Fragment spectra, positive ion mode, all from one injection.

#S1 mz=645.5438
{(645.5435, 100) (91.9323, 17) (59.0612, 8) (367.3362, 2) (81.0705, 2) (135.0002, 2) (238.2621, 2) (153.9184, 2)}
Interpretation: The ion is C39H74NaO5+. This scan alone may not settle the call. RT 869 s.

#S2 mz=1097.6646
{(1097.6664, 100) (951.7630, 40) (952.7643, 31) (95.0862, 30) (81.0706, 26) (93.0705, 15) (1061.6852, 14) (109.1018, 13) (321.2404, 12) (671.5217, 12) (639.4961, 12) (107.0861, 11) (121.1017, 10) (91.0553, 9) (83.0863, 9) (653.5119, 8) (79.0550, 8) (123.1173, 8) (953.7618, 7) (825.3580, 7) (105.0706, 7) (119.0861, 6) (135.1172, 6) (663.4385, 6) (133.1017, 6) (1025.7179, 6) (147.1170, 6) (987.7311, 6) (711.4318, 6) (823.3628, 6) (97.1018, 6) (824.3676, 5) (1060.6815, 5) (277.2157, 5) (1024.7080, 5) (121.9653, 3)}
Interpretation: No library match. Formula: undetermined. Low-mass fragments fit 135.1172 C10H15+, 133.1017 C10H13+, 123.1173 C9H15+, 121.1017 C9H13+, 119.0861 C9H11+, 109.1018 C8H13+, 107.0861 C8H11+, 105.0706 C8H9+, 97.1018 C7H13+, 95.0862 C7H11+, 93.0705 C7H9+, 91.0553 C7H7+, 83.0863 C6H11+, 81.0706 C6H9+, 79.0550 C6H7+. Commonly read as 91.0553 (benzyl or tropylium), though other structures fit. RT 873 s.

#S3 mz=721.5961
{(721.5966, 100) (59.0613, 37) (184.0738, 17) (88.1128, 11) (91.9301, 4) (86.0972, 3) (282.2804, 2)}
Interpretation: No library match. Formula: undetermined. Low-mass fragments fit 88.1128 C5H14N+, 86.0972 C5H12N+, 59.0613 C2H7N2+. RT 869 s.

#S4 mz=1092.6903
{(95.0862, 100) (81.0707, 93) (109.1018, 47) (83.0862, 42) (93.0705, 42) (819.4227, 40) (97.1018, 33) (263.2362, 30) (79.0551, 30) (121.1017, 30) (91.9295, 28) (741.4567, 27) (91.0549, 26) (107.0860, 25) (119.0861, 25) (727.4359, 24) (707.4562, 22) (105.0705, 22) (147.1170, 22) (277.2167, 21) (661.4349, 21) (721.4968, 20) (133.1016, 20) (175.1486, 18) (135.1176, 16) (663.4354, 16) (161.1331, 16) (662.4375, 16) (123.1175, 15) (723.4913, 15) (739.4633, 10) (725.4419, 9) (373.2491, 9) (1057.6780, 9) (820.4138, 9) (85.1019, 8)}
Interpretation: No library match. Formula: undetermined. Low-mass fragments fit 161.1331 C12H17+, 135.1176 C10H15+, 133.1016 C10H13+, 123.1175 C9H15+, 121.1017 C9H13+, 119.0861 C9H11+, 109.1018 C8H13+, 107.0860 C8H11+, 105.0705 C8H9+, 97.1018 C7H13+, 95.0862 C7H11+, 93.0705 C7H9+, 91.0549 C7H7+, 85.1019 C6H13+, 83.0862 C6H11+, 81.0707 C6H9+, 79.0551 C6H7+. Commonly read as 91.0549 (benzyl or tropylium), though other structures fit. RT 867 s.

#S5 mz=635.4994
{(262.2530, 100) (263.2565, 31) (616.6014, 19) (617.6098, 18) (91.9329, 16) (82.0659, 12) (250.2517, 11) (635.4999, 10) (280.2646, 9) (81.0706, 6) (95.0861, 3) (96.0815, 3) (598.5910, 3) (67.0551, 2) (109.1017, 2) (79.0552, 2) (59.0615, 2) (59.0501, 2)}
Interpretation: Tentative composition C37H72KO5+. This ion alone may not settle the call. Some main peaks are unassigned, so the spectrum may be mixed. RT 871 s.

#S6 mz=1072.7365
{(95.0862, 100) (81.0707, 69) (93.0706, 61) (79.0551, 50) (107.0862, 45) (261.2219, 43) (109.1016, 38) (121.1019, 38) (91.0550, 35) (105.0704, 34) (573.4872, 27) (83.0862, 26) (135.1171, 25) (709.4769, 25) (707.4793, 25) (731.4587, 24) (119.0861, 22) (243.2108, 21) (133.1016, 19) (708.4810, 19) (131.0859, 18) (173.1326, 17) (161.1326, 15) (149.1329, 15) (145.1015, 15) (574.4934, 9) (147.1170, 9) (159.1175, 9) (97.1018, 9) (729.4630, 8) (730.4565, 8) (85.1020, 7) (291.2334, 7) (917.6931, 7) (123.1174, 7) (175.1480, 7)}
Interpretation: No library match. Formula: undetermined. Low-mass fragments fit 159.1175 C12H15+, 149.1329 C11H17+, 135.1171 C10H15+, 133.1016 C10H13+, 131.0859 C10H11+, 123.1174 C9H15+, 121.1019 C9H13+, 119.0861 C9H11+, 109.1016 C8H13+, 107.0862 C8H11+, 105.0704 C8H9+, 97.1018 C7H13+, 95.0862 C7H11+, 93.0706 C7H9+, 91.0550 C7H7+, 85.1020 C6H13+, 83.0862 C6H11+, 81.0707 C6H9+, 79.0551 C6H7+. Commonly read as 91.0550 (benzyl or tropylium), though other structures fit. RT 866 s.

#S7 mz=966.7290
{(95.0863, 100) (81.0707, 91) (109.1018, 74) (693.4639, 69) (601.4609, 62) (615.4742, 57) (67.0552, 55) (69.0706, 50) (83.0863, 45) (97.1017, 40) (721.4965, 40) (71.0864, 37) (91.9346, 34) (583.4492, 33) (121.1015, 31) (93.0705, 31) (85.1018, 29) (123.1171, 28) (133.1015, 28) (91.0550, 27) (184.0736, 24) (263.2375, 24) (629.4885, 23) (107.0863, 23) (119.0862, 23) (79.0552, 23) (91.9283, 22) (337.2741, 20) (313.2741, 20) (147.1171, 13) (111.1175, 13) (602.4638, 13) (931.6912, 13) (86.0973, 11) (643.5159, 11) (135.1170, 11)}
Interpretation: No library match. Formula: undetermined. Losses from the precursor: H2O + NH3 to 931.6912. Low-mass fragments fit 133.1015 C10H13+, 123.1171 C9H15+, 121.1015 C9H13+, 119.0862 C9H11+, 111.1175 C8H15+, 109.1018 C8H13+, 107.0863 C8H11+, 97.1017 C7H13+, 95.0863 C7H11+, 93.0705 C7H9+, 91.0550 C7H7+, 86.0973 C5H12N+, 85.1018 C6H13+, 83.0863 C6H11+, 81.0707 C6H9+, 79.0552 C6H7+, 71.0864 C5H11+, 69.0706 C5H9+, 67.0552 C5H7+. Commonly read as 91.0550 (benzyl or tropylium), though other structures fit. RT 867 s.

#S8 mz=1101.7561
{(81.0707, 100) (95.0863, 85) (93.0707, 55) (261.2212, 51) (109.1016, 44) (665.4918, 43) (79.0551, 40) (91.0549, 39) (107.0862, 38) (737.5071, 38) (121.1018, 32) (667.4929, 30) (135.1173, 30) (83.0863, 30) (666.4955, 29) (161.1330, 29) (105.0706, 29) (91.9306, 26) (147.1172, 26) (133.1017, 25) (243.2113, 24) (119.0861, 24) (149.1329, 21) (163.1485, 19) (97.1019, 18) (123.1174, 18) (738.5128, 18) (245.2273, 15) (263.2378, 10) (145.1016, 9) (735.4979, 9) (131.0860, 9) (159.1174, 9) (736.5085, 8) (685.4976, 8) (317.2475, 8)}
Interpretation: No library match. Formula: undetermined. Low-mass fragments fit 161.1330 C12H17+, 159.1174 C12H15+, 149.1329 C11H17+, 147.1172 C11H15+, 145.1016 C11H13+, 135.1173 C10H15+, 133.1017 C10H13+, 131.0860 C10H11+, 123.1174 C9H15+, 121.1018 C9H13+, 119.0861 C9H11+, 109.1016 C8H13+, 107.0862 C8H11+, 105.0706 C8H9+, 97.1019 C7H13+, 95.0863 C7H11+, 93.0707 C7H9+, 91.0549 C7H7+, 83.0863 C6H11+, 81.0707 C6H9+, 79.0551 C6H7+. Commonly read as 91.0549 (benzyl or tropylium), though other structures fit. RT 865 s.

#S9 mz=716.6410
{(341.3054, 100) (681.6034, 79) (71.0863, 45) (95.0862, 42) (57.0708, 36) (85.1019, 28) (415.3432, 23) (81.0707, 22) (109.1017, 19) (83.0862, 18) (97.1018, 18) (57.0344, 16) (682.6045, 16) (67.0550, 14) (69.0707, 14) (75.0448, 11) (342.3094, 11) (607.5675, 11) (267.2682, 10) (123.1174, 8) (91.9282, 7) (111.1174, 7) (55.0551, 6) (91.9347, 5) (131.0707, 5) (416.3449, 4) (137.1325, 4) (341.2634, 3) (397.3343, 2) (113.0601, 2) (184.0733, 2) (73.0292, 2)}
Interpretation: Tentatively CCCCCCCCCCCCCCCCCC(=O)OCC(O)COCC(CO)OC(=O)CCCCCCCCCCCCCCCCC or a related isomer (C42H82O7, [M+NH4]+). Likely class: Glycerolipids. Confidence 0.53. RT 869 s.
Structure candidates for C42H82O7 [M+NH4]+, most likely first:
  0.09 CCCCCCCCCCCCCCCCCC(=O)OCC(O)COCC(O)COC(=O)CCCCCCCCCCCCCCCCC
  0.07 CCCCCCCCCCCCCCCCCC(=O)OCC(COCC(O)CO)OC(=O)CCCCCCCCCCCCCCCCC
  0.05 CCCCCCCCCCCCCCCCCC(=O)OCC(O)COCC(CO)OC(=O)CCCCCCCCCCCCCCCCC
  0.03 CCCCCCCCCCCCCCCCCC(=O)OC(CO)COCC(CO)OC(=O)CCCCCCCCCCCCCCCCC
  0.76 not listed
Annotated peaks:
  681.6034 = C42H81O6+ (loss of H2O + NH3)
  607.5675 = C39H75O4+
  415.3432 = C24H47O5+
  341.3054 = C21H41O3+
  267.2682 = C18H35O+
  131.0707 = C6H11O3+
  123.1174 = C9H15+
  111.1174 = C8H15+
  109.1017 = C8H13+
  97.1018 = C7H13+
  95.0862 = C7H11+
  85.1019 = C6H13+
  83.0862 = C6H11+
  81.0707 = C6H9+
  75.0448 = C3H7O2+
  71.0863 = C5H11+
  69.0707 = C5H9+
  67.0550 = C5H7+
  57.0708 = C4H9+
  57.0344 = C3H5O+
  55.0551 = C4H7+

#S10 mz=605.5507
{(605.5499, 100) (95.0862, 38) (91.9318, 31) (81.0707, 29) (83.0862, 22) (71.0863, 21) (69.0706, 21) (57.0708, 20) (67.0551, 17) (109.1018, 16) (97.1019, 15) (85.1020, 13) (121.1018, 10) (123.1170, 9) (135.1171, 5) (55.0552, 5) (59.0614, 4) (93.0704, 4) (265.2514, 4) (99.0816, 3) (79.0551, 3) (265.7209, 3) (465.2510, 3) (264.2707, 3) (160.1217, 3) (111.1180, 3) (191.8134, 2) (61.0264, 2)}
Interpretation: Tentative composition C39H73O4+. Confidence 0.83. RT 869 s.
Annotated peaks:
  605.5499 = C39H73O4+ (precursor)
  135.1171 = C10H15+
  123.1170 = C9H15+
  121.1018 = C9H13+
  111.1180 = C8H15+
  109.1018 = C8H13+
  99.0816 = C6H11O+
  97.1019 = C7H13+
  95.0862 = C7H11+
  93.0704 = C7H9+
  85.1020 = C6H13+
  83.0862 = C6H11+
  81.0707 = C6H9+
  79.0551 = C6H7+
  71.0863 = C5H11+
  69.0706 = C5H9+
  67.0551 = C5H7+
  57.0708 = C4H9+
  55.0552 = C4H7+

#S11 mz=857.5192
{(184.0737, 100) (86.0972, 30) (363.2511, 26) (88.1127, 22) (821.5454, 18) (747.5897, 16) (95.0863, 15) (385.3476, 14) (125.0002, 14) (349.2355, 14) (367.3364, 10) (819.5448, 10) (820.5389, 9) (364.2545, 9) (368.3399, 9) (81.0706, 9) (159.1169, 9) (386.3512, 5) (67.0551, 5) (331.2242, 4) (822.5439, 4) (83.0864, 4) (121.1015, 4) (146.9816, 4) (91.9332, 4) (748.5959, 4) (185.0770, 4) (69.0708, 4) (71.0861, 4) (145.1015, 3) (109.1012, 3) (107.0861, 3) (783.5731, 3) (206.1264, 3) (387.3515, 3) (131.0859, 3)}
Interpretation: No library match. Formula: undetermined. Losses from the precursor: HCl to 821.5454. Low-mass fragments fit 95.0863 C7H11+, 88.1127 C5H14N+, 86.0972 C5H12N+, 81.0706 C6H9+. RT 867 s.

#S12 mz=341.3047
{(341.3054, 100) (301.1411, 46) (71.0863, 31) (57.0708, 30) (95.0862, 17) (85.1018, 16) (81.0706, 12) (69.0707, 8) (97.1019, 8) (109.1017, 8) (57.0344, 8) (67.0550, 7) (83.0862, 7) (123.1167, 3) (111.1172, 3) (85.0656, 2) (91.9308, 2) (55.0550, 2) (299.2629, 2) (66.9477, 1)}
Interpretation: Tentative composition C21H41O3+. Confidence 0.79. RT 867 s.
Annotated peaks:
  341.3054 = C21H41O3+ (precursor)
  123.1167 = C9H15+
  111.1172 = C8H15+
  109.1017 = C8H13+
  97.1019 = C7H13+
  95.0862 = C7H11+
  85.1018 = C6H13+
  85.0656 = C5H9O+
  83.0862 = C6H11+
  81.0706 = C6H9+
  71.0863 = C5H11+
  69.0707 = C5H9+
  67.0550 = C5H7+
  57.0708 = C4H9+
  57.0344 = C3H5O+
  55.0550 = C4H7+

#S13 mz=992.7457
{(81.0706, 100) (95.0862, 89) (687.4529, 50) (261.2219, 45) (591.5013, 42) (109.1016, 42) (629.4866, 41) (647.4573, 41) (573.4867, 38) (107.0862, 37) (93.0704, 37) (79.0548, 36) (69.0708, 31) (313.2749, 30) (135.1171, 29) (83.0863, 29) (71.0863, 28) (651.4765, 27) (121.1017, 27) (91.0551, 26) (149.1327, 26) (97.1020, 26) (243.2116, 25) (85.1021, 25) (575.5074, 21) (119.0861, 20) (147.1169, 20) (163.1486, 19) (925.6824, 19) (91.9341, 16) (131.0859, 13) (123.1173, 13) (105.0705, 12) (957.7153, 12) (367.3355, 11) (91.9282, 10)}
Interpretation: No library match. Formula: undetermined. Losses from the precursor: H2O + NH3 to 957.7153. Low-mass fragments fit 163.1486 C12H19+, 131.0859 C10H11+, 123.1173 C9H15+, 121.1017 C9H13+, 119.0861 C9H11+, 109.1016 C8H13+, 107.0862 C8H11+, 105.0705 C8H9+, 97.1020 C7H13+, 95.0862 C7H11+, 93.0704 C7H9+, 91.0551 C7H7+, 85.1021 C6H13+, 83.0863 C6H11+, 81.0706 C6H9+, 79.0548 C6H7+, 71.0863 C5H11+, 69.0708 C5H9+. Commonly read as 91.0551 (benzyl or tropylium), though other structures fit. RT 869 s.

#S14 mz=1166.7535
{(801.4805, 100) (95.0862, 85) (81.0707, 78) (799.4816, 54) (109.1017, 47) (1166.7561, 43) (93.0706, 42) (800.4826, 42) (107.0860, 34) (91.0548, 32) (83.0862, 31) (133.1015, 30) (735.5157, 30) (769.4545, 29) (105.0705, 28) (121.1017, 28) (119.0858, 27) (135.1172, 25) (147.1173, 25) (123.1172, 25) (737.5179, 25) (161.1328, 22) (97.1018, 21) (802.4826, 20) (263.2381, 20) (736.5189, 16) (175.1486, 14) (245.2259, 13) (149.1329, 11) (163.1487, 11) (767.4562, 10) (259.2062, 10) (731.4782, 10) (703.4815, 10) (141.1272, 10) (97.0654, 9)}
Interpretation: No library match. Formula: undetermined. Low-mass fragments fit 163.1487 C12H19+, 149.1329 C11H17+, 147.1173 C11H15+, 135.1172 C10H15+, 133.1015 C10H13+, 123.1172 C9H15+, 121.1017 C9H13+, 119.0858 C9H11+, 109.1017 C8H13+, 107.0860 C8H11+, 105.0705 C8H9+, 97.1018 C7H13+, 95.0862 C7H11+, 93.0706 C7H9+, 91.0548 C7H7+, 83.0862 C6H11+, 81.0707 C6H9+. Commonly read as 91.0548 (benzyl or tropylium), though other structures fit. RT 866 s.

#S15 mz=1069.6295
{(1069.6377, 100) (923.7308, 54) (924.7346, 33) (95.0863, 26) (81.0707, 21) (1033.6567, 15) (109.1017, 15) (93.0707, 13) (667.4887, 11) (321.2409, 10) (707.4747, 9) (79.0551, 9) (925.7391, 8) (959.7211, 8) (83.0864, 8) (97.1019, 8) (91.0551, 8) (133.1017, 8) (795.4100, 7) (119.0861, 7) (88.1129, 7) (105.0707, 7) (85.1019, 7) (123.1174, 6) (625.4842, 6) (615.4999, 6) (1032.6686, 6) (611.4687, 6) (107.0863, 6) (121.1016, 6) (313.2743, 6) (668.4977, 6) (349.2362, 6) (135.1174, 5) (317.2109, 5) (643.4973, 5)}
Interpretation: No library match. Formula: undetermined. Losses from the precursor: HCl to 1033.6567. Low-mass fragments fit 135.1174 C10H15+, 133.1017 C10H13+, 123.1174 C9H15+, 121.1016 C9H13+, 119.0861 C9H11+, 109.1017 C8H13+, 107.0863 C8H11+, 105.0707 C8H9+, 97.1019 C7H13+, 95.0863 C7H11+, 93.0707 C7H9+, 91.0551 C7H7+, 88.1129 C5H14N+, 85.1019 C6H13+, 83.0864 C6H11+, 81.0707 C6H9+, 79.0551 C6H7+. RT 874 s.

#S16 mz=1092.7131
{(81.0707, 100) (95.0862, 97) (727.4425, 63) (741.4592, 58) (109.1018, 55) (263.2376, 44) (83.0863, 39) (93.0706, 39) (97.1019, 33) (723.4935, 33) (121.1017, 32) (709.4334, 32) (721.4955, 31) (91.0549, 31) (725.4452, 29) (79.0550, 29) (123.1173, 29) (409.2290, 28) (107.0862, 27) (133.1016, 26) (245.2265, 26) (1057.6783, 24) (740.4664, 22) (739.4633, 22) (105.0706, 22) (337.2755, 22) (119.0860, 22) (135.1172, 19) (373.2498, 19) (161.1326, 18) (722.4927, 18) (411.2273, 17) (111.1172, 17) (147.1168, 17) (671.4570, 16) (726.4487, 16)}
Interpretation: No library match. Formula: undetermined. Losses from the precursor: H2O + NH3 to 1057.6783. Low-mass fragments fit 135.1172 C10H15+, 133.1016 C10H13+, 123.1173 C9H15+, 121.1017 C9H13+, 119.0860 C9H11+, 111.1172 C8H15+, 109.1018 C8H13+, 107.0862 C8H11+, 105.0706 C8H9+, 97.1019 C7H13+, 95.0862 C7H11+, 93.0706 C7H9+, 91.0549 C7H7+, 83.0863 C6H11+, 81.0707 C6H9+, 79.0550 C6H7+. Commonly read as 91.0549 (benzyl or tropylium), though other structures fit. RT 872 s.

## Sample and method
Source: Homo sapiens
Acquired on: Q-Exactive
Preparation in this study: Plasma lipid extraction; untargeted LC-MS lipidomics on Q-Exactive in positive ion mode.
Material: plasma
Method: positive mode LC-MS, Q-Exactive
Clinical group: early-stage lung cancer
Title: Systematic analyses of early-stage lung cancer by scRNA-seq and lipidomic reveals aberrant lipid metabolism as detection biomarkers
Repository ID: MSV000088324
